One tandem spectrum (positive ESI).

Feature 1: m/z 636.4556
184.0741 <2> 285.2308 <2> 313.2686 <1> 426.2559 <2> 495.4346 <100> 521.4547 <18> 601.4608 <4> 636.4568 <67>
Ion C33H67NO8P+, likely [M+H]+ of C33H66NO8P; structure open. It comes off at 5.4 min.

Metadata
Source: Homo sapiens
Genotype: scrambled shRNA control
Material: cultured cells
Strain: GSC 8-11
Project: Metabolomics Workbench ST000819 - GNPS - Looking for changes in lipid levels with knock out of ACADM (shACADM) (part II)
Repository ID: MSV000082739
